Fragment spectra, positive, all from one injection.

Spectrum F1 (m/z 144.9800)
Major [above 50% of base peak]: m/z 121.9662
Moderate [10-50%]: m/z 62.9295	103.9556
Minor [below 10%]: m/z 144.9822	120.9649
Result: Reads as inorganic or metal-containing ion. A better scan would help confirm this. Estimated probability 0.78. RT 536 s.

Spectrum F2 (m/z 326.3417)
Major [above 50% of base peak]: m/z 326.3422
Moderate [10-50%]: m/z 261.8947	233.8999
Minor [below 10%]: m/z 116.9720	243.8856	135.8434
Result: Composition C21H44NO+; not identified further. A better scan would help confirm this. RT 538 s.

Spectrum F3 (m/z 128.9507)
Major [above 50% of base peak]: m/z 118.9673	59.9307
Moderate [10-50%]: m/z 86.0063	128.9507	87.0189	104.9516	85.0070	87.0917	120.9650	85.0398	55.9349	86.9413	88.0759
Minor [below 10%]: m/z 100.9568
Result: Reads as inorganic or metal-containing ion. Estimated probability 0.80. RT 539 s.

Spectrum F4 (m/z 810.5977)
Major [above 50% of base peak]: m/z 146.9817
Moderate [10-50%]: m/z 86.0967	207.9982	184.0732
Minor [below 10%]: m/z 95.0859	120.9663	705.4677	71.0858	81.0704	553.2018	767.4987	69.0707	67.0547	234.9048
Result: Ion formula probably C46H85NO8P+. A better scan would help confirm this. Much of the strong signal is not assigned to this ion. RT 537 s.

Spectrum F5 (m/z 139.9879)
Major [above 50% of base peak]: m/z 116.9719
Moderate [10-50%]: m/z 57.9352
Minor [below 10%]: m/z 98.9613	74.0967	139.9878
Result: Reads as inorganic or metal-containing ion. A better scan would help confirm this. Estimated probability 0.78. RT 537 s.

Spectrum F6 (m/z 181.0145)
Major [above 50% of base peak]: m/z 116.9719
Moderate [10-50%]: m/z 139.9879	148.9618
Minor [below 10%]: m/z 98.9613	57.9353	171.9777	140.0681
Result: Reads as inorganic or metal-containing ion. Estimated probability 0.80. RT 536 s.

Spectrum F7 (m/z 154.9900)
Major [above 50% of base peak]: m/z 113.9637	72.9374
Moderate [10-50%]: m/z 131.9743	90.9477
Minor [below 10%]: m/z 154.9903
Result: Reads as inorganic or metal-containing ion. Estimated probability 0.80. RT 538 s.

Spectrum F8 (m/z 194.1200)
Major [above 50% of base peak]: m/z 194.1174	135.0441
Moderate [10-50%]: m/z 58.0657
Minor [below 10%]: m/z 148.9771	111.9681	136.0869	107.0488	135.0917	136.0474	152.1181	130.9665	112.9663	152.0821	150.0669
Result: Likely formula C11H15NO2 ([M+H]+, ion C11H16NO2+). Estimated probability 0.87. RT 537 s.
Annotated peaks: 58.0657 = C3H8N+ | 135.0441 = C8H7O2+ | 194.1174 = C11H16NO2+ precursor
Candidates for C11H15NO2 [M+H]+, with the chance of each: Butyl 4-aminobenzoate, CCCCOC(=O)c1ccc(N)cc1, p=35% | pentyl pyridine-4-carboxylate, CCCCCOC(=O)c1ccncc1, p=4% | none of these, p=61%

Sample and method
Organism: Mus musculus
Acquired on: Q Exactive
Preparation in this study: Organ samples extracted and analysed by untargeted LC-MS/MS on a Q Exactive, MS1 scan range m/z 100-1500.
Sex: female
Material: heart
Study: ABX 3D Mouse Plates 22-28
Repository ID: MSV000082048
